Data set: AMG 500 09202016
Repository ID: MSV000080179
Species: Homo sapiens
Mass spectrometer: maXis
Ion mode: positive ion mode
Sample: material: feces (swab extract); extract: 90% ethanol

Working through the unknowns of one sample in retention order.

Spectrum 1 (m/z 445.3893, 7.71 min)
m=76.0402 i=0.07
m=95.0875 i=0.04
m=97.1035 i=0.06
m=111.1161 i=0.07
m=123.1142 i=0.03
m=147.1161 i=0.04
m=175.0591 i=0.09
m=177.1292 i=0.03
m=189.0728 i=0.03
m=203.1852 i=0.03
m=209.1248 i=0.04
m=225.0446 i=0.04
m=243.2111 i=0.03
m=247.2417 i=0.05
m=339.3270 i=1.00 C22H43O2+
m=340.3335 i=0.06
m=411.3584 i=0.03
m=411.3791 i=0.03
m=442.4456 i=0.11
m=443.2954 i=0.06
m=443.3432 i=0.05
m=443.4341 i=0.08
What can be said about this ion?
Tentative composition C26H53O5+.
Structure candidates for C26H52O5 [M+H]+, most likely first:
- 38% 2-[2-(2-hydroxyethoxy)ethoxy]ethyl icosanoate, CCCCCCCCCCCCCCCCCCCC(=O)OCCOCCOCCO
- 4% 2-[2-(2-hydroxyethoxy)ethoxy]ethyl 2,2-dihexyloctanoate, CCCCCCC(CCCCCC)(CCCCCC)C(=O)OCCOCCOCCO
- 58% none of these

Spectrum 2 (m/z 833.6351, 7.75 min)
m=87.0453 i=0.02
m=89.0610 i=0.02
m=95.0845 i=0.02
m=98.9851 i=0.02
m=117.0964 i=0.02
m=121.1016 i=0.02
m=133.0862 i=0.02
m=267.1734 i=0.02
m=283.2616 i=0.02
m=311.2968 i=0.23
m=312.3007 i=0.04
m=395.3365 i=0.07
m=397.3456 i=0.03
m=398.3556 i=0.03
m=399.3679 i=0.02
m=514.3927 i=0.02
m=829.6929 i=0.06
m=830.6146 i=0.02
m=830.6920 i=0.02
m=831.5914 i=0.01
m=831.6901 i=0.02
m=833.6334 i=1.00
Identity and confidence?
Small ions: 121.1016 C9H13+, 89.0610 C4H9O2+, 87.0453 C4H7O2+.

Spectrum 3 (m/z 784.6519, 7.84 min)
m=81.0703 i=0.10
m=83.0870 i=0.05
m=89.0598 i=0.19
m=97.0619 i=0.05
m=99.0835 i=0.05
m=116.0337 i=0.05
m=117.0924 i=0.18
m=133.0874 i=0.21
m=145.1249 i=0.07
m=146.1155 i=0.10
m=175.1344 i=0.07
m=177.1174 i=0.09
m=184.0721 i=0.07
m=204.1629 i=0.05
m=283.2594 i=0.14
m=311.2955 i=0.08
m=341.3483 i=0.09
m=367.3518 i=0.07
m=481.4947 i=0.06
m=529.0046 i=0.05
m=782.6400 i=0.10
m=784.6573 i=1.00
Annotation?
Small ions: 133.0874 C6H13O3+, 117.0924 C6H13O2+, 89.0598 C4H9O2+, 81.0703 C6H9+. Possible markers: 133.0874 (polyethylene glycol unit), 89.0598 (polyethylene glycol unit).

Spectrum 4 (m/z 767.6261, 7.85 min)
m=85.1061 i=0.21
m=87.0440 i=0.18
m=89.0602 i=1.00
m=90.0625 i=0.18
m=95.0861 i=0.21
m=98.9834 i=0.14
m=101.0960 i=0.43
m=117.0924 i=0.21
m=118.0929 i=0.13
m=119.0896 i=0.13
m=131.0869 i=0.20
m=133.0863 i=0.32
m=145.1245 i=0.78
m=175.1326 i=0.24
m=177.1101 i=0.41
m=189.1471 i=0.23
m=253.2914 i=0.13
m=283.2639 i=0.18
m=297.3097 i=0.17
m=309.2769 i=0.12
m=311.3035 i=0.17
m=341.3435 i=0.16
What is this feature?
Tentative composition C42H87O11+.

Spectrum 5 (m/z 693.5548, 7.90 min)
m=89.0596 i=0.03
m=133.0863 i=0.05
m=367.3586 i=1.00 C24H47O2+
m=368.3621 i=0.27
m=414.3053 i=0.04
Which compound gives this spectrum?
Tentatively CCCCCCCCCCCCCCCCCCCCCC(=O)OCCOCCOCCOCCOCCOCCOCCOCCO or a related isomer (C38H76O10, [M+H]+).
Structure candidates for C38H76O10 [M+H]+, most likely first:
- 63% CCCCCCCCCCCCCCCCCCCCCC(=O)OCCOCCOCCOCCOCCOCCOCCOCCO
- 37% none of these

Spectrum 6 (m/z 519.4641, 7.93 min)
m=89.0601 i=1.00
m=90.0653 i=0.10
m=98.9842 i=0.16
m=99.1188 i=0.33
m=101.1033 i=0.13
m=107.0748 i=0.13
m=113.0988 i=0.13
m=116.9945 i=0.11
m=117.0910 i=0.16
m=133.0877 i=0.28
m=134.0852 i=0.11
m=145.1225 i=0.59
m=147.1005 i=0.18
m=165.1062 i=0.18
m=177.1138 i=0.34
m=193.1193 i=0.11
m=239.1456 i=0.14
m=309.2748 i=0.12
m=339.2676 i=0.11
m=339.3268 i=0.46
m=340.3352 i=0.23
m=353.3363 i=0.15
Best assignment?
Small ions: 89.0601 C4H9O2+. Possible markers: 89.0601 (polyethylene glycol unit). Candidate ion formulas, none certain: C30H63O6+ (score 0.23, explains 38%).

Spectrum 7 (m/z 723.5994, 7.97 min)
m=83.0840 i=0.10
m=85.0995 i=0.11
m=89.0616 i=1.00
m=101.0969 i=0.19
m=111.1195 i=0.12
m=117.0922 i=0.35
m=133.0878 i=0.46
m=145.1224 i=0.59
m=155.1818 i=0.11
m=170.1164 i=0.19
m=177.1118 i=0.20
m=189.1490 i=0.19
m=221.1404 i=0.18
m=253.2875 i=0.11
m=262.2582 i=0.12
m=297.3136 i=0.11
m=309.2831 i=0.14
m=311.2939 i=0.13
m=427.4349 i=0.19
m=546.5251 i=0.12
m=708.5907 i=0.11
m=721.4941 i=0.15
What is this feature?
Ion C40H83O10+, likely [M+H]+ of C40H82O10; structure open. Some main peaks are unassigned, so the spectrum may be mixed.

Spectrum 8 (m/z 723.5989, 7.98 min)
m=83.0879 i=0.16
m=85.1020 i=0.16 C6H13+
m=86.1013 i=0.12
m=89.0611 i=1.00
m=101.0978 i=0.32
m=111.1163 i=0.12
m=117.0914 i=0.42 C6H13O2+
m=121.0975 i=0.14
m=133.0863 i=0.35
m=145.1235 i=0.49 C8H17O2+
m=156.1015 i=0.20
m=175.1293 i=0.12
m=177.1126 i=0.28
m=184.0780 i=0.21
m=189.1506 i=0.37 C10H21O3+
m=262.2536 i=0.35
m=291.2122 i=0.24 C22H27+
m=311.3008 i=0.18
m=547.5349 i=0.14
m=720.5516 i=0.17
m=721.5215 i=0.21
m=721.5759 i=0.12
What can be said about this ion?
Tentative composition C40H83O10+. This scan alone may not settle the call.
Structure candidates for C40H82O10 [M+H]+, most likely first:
- 13% CCCCCCCCCCCCCCCCCCOCCOCCOCCOCCOCCOCCOCCOCCOCCOCCCC
- 8% CCCCCCCCCCCCOCCOCCOCCOCCOCCOCCOCCOCCOCCOCCCCCCCCCC
- 79% none of these

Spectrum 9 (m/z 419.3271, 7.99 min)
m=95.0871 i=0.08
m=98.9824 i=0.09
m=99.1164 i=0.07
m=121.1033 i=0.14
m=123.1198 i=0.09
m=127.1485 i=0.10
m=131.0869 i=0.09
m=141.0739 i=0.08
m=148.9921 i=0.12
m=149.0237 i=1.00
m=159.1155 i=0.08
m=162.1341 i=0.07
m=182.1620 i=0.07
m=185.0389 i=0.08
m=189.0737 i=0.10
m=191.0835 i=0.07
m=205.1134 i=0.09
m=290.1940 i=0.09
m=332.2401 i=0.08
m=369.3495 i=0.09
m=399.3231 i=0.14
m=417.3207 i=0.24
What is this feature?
Precursor loses HF to 399.3231. Small ions: 131.0869 C10H11+, 127.1485 C9H19+. Candidate ion formulas, none certain: C23H48O4P+ (score 0.10, explains 31%).

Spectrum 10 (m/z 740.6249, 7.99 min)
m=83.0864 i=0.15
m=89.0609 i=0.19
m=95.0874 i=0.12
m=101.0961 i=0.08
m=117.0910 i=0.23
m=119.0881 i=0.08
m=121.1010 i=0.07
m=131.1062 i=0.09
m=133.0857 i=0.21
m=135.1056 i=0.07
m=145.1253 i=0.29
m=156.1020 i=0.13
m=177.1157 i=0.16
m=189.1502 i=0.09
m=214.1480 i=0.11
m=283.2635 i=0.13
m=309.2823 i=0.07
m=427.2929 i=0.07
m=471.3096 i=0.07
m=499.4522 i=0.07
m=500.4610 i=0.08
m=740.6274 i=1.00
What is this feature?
Tentative composition C40H86NO10+. This ion alone may not settle the call.

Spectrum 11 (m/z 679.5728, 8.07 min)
m=83.0856 i=0.17 C6H11+
m=85.1013 i=0.23 C6H13+
m=89.0605 i=1.00
m=91.0751 i=0.09 C4H11O2+
m=97.1030 i=0.26
m=101.0967 i=0.44 C6H13O+
m=113.1318 i=0.09
m=117.0699 i=0.07 C9H9+
m=117.0901 i=0.16
m=133.0857 i=0.41
m=139.1461 i=0.09
m=145.1238 i=0.49 C8H17O2+
m=146.1249 i=0.07
m=155.1792 i=0.10
m=177.1114 i=0.18
m=189.1485 i=0.22
m=244.1985 i=0.08
m=297.3019 i=0.09
m=311.2954 i=0.17 C20H39O2+
m=427.2906 i=0.08 C20H43O9+
m=677.3996 i=0.10
m=677.5837 i=0.09
What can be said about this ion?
Ion C38H79O9+, likely [M+H]+ of C38H78O9; structure open. Class: Organooxygen compounds.
Structure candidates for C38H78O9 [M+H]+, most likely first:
- 21% CCCCCCCCCCCCCCCCCCOCCOCCOCCOCCOCCOCCOCCOCCOCCCC
- 4% CCCCCCCCCCCCOCCOCCOCCOCCOCCOCCOCCOCCOCCCCCCCCCC
- 4% CCCCCCCCCCCCCCCCOCCOCCOCCOCCOCCOCCOCCOCCOCCCCCC
- 3% CCCCCCCCCCCCCCCOCCOCCOCCOCCOCCOCCOCCOCCOCCCCCCC
- 68% none of these

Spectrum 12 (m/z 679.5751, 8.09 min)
m=81.0687 i=0.11
m=83.0879 i=0.23
m=85.1012 i=0.15 C6H13+
m=89.0601 i=1.00
m=98.9857 i=0.11
m=101.0963 i=0.33 C6H13O+
m=113.0587 i=0.10
m=117.0890 i=0.15
m=118.0950 i=0.10
m=133.0874 i=0.23
m=134.0880 i=0.10
m=135.1193 i=0.11
m=145.1227 i=0.48 C8H17O2+
m=177.1134 i=0.30
m=189.1502 i=0.56 C10H21O3+
m=233.1730 i=0.11
m=283.2625 i=0.10
m=311.2957 i=0.17 C20H39O2+
m=312.2999 i=0.11
m=427.2903 i=0.20
m=676.4737 i=0.11
m=679.5655 i=0.12
What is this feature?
Tentative composition C38H79O9+. This scan alone may not settle the call.
Structure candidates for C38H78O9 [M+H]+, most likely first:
- 15% CCCCCCCCCCCCCCCCCCOCCOCCOCCOCCOCCOCCOCCOCCOCCCC
- 3% CCCCCCCCCCCCOCCOCCOCCOCCOCCOCCOCCOCCOCCCCCCCCCC
- 3% CCCCCCCCCCCCCCCCOCCOCCOCCOCCOCCOCCOCCOCCOCCCCCC
- 79% none of these

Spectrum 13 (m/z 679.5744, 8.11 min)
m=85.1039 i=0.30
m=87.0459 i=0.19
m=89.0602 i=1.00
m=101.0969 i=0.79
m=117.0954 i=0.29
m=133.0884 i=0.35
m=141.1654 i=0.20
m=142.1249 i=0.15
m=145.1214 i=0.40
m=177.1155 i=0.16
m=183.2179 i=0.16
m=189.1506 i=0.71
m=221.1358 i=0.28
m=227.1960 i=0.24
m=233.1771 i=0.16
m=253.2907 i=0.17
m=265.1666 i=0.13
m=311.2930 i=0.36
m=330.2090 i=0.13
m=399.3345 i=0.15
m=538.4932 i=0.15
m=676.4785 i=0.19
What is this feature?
Tentative composition C38H79O9+.

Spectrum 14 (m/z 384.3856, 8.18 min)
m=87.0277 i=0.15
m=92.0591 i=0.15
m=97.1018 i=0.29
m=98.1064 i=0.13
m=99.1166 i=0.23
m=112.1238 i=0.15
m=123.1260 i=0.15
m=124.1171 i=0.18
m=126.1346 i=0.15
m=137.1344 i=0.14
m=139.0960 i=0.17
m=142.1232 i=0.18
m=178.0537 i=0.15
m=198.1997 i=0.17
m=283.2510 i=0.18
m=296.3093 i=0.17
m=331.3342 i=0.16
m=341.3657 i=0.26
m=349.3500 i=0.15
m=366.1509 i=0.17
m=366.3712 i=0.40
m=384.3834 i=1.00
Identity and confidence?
Precursor loses H2O + NH3 to 349.3500. Small ions: 99.1166 C7H15+, 97.1018 C7H13+.

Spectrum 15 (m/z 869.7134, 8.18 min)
m=98.9849 i=1.00 H4O4P+
m=116.9961 i=0.09
m=267.1727 i=0.20 C12H28O4P+
m=283.2628 i=0.12
m=311.2956 i=0.12 C20H39O2+
m=433.3460 i=0.03
m=435.3625 i=0.24
m=436.3625 i=0.05
What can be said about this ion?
Tentative composition C48H103O8P2+. This ion alone may not settle the call.
